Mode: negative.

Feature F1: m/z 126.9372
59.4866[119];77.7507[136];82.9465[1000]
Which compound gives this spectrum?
Reads as inorganic or metal-containing ion. A better scan would help confirm this. Estimated probability 0.78. Eluted at 1324 s. CE 53.

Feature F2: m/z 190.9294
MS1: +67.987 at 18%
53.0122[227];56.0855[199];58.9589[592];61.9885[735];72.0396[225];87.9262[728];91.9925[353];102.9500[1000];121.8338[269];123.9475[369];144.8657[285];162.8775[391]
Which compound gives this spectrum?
Reads as inorganic or metal-containing ion. Estimated probability 0.80. Eluted at 1334 s. CE 53.

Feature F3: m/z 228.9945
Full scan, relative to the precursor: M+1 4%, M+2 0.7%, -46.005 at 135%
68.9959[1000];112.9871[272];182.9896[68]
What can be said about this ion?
Tentative composition C4H3F6O4-. Estimated probability 0.84. Eluted at 1327 s. CE 53.
Peak assignments: 68.9959 CF3-; 182.9896 C3HF6O2- (loss of CH2O2)

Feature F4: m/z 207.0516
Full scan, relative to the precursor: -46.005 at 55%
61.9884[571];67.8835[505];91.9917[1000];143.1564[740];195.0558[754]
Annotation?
Tentative composition C7H11O7-. A better scan would help confirm this. Some main peaks are unassigned, so the spectrum may be mixed. Eluted at 1325 s. CE 53.

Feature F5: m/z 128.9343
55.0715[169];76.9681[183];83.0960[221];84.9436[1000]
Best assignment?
Reads as inorganic or metal-containing ion. Estimated probability 0.65. The spectrum may be mixed. Eluted at 1302 s. CE 53.

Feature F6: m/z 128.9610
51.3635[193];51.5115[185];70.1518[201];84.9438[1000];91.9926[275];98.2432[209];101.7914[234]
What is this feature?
Reads as inorganic or metal-containing ion. A better scan would help confirm this. Estimated probability 0.78. The spectrum may be mixed. Eluted at 1296 s. CE 53.

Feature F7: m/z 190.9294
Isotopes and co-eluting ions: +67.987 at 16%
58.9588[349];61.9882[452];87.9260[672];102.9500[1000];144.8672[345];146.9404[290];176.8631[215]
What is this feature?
Reads as inorganic or metal-containing ion. Estimated probability 0.80. Eluted at 1308 s. CE 53.

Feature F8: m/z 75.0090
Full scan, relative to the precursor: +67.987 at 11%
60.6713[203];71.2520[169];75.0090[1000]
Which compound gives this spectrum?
Ion formula C2H3O3-; adduct and structure open. A better scan would help confirm this. Eluted at 1302 s. CE 53.

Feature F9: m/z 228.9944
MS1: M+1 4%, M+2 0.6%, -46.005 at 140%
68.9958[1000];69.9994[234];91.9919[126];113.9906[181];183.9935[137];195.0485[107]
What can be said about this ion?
Tentative composition C4H3F6O4-. A better scan would help confirm this. Estimated probability 0.82. Eluted at 1311 s. CE 53.
Peak assignments: 68.9958 CF3-

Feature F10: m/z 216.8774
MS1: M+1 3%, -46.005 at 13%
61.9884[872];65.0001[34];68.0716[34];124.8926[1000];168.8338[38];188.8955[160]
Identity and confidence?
Reads as inorganic or metal-containing ion. Estimated probability 0.80. Eluted at 1315 s. CE 53.

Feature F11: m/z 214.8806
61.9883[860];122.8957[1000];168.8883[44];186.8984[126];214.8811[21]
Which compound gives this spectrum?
Reads as inorganic or metal-containing ion. Estimated probability 0.80. Eluted at 1318 s. CE 53.

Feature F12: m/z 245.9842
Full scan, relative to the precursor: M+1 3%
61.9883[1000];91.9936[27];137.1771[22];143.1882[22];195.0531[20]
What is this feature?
Tentative formulas, best first: C4H9NO7PS- 0.63. Eluted at 1321 s. CE 53.

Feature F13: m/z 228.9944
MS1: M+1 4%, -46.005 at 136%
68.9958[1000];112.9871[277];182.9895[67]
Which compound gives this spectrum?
Tentative composition C4H3F6O4-. Estimated probability 0.84. Eluted at 1305 s. CE 53.
Peak assignments: 68.9958 CF3-; 182.9895 C3HF6O2- (loss of CH2O2)

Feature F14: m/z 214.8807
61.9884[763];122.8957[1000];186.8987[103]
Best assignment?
Reads as inorganic or metal-containing ion. Estimated probability 0.80. Eluted at 1295 s. CE 53.

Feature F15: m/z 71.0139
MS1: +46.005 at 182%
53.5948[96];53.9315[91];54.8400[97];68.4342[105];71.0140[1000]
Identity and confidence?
Ion formula C3H3O2-; adduct and structure open. A better scan would help confirm this. Eluted at 1306 s. CE 53.

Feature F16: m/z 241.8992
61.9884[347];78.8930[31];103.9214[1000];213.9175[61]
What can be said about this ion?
Reads as inorganic or metal-containing ion. Estimated probability 0.80. Eluted at 1299 s. CE 53.

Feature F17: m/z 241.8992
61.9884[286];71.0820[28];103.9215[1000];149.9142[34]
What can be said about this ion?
Reads as inorganic or metal-containing ion. Estimated probability 0.80. Eluted at 1321 s. CE 53.

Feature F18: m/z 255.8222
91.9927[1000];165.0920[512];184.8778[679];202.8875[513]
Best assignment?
Reads as inorganic or metal-containing ion. A better scan would help confirm this. Estimated probability 0.78. Eluted at 1293 s. CE 53.

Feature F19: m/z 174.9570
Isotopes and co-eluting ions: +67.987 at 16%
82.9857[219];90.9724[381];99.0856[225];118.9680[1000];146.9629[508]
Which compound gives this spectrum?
Reads as inorganic or metal-containing ion. Estimated probability 0.65. Eluted at 1315 s. CE 53.

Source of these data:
Source: Mus musculus
Mass spectrometer: Thermo Q Exactive Orbitrap
Time: 4 h after injection
Treatment: vehicle (saline)
Material: duodenum intestinal content
Run details: treatment group: Vehicle; chromatography: HILIC; Merck SeQuant ZIC-HILIC (150 x 2.1 mm, 5 µm); sample source: Intestinal content
Title: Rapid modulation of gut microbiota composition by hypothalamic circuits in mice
